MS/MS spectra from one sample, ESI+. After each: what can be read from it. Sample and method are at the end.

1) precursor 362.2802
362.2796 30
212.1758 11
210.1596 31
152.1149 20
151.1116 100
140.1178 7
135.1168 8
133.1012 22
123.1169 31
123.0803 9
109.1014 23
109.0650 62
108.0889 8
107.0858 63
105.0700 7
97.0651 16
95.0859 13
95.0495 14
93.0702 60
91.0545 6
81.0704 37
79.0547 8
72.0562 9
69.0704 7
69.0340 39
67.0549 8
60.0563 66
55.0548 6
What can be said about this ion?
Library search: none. No confident formula. By mass alone: 133.1012 C10H13+, 123.1169 C9H15+, 109.1014 C8H13+, 109.0650 C7H9O+, 107.0858 C8H11+, 105.0700 C8H9+, 97.0651 C6H9O+, 95.0859 C7H11+, 95.0495 C6H7O+, 93.0702 C7H9+, 91.0545 C7H7+, 81.0704 C6H9+, 79.0547 C6H7+, 72.0562 C2H6N3+, 69.0704 C5H9+, 69.0340 C4H5O+, 67.0549 C5H7+, 55.0548 C4H7+. Retention time: 3.4 min.

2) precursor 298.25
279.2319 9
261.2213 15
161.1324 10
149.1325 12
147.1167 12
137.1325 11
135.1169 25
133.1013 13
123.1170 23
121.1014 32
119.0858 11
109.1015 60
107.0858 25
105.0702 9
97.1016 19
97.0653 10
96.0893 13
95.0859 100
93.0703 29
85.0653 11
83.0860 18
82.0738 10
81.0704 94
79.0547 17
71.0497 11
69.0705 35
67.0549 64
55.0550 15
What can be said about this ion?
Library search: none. No confident formula. By mass alone: 161.1324 C12H17+, 149.1325 C11H17+, 147.1167 C11H15+, 137.1325 C10H17+, 133.1013 C10H13+, 123.1170 C9H15+, 119.0858 C9H11+, 109.1015 C8H13+, 107.0858 C8H11+, 105.0702 C8H9+, 97.1016 C7H13+, 97.0653 C6H9O+, 95.0859 C7H11+, 93.0703 C7H9+, 85.0653 C5H9O+, 83.0860 C6H11+, 81.0704 C6H9+, 79.0547 C6H7+, 71.0497 C4H7O+, 69.0705 C5H9+, 67.0549 C5H7+, 55.0550 C4H7+. Retention time: 3.5 min.

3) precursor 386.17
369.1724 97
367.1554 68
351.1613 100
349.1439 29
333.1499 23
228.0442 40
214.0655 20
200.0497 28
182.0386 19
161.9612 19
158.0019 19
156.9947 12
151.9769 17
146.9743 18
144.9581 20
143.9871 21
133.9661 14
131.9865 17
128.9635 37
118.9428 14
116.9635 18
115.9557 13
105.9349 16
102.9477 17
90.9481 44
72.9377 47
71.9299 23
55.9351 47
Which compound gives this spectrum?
Probably not a sample metabolite as such: iron adduct ion, FeC13H34N2O7+. Retention time: 3.5 min.

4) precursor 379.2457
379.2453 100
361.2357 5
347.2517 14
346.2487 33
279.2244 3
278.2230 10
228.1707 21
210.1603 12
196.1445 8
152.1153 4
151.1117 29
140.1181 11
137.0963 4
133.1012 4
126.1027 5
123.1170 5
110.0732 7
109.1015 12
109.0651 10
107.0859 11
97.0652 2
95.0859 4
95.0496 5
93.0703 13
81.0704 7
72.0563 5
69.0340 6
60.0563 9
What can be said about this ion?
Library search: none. No confident formula. By mass alone: 140.1181 C7H14N3+, 137.0963 C9H13O+, 133.1012 C10H13+, 126.1027 C6H12N3+, 123.1170 C9H15+, 109.1015 C8H13+, 109.0651 C7H9O+, 107.0859 C8H11+, 97.0652 C6H9O+, 95.0859 C7H11+, 95.0496 C6H7O+, 93.0703 C7H9+, 81.0704 C6H9+, 69.0340 C4H5O+. Retention time: 3.5 min.

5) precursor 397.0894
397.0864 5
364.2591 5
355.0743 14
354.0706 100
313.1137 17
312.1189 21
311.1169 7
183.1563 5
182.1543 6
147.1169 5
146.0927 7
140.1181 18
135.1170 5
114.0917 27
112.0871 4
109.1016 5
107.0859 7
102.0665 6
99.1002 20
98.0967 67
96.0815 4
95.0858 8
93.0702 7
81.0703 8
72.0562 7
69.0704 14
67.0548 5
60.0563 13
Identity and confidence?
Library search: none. No confident formula. By mass alone: 146.0927 C5H12N3O2+, 140.1181 C7H14N3+, 114.0917 C6H12NO+, 109.1016 C8H13+, 107.0859 C8H11+, 102.0665 C3H8N3O+, 98.0967 C6H12N+, 95.0858 C7H11+, 93.0702 C7H9+, 81.0703 C6H9+, 69.0704 C5H9+, 67.0548 C5H7+. Retention time: 3.6 min.

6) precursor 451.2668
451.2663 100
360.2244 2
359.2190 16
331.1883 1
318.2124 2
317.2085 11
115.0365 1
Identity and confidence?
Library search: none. No confident formula. Retention time: 3.6 min.

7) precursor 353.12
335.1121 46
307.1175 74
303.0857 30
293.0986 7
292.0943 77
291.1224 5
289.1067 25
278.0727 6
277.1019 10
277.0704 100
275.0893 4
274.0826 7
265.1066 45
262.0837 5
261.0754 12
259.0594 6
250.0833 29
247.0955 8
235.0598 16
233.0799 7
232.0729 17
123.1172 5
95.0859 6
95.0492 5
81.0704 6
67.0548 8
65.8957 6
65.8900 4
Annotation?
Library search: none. No confident formula. By mass alone: 123.1172 C9H15+, 95.0859 C7H11+, 81.0704 C6H9+, 67.0548 C5H7+. Retention time: 3.6 min.

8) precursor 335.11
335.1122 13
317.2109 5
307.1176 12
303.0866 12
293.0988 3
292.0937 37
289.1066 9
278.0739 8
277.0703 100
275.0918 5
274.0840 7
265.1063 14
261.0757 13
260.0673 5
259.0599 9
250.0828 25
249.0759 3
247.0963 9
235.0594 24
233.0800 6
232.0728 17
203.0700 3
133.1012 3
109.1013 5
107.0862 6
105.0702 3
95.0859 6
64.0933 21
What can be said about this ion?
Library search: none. No confident formula. By mass alone: 109.1013 C8H13+, 107.0862 C8H11+, 95.0859 C7H11+. Retention time: 3.6 min.

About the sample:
Organism: Euphorbiaceae
Instrument: Q-Exactive Plus
Preparation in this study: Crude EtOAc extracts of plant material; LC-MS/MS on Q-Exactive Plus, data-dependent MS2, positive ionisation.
Material: plant crude extract
Setting: New Caledonia
Extract: ethyl acetate
Method: Q-Exactive Plus, ddMS2, positive mode
Project: New Caledonian Euphorbiaceae part2
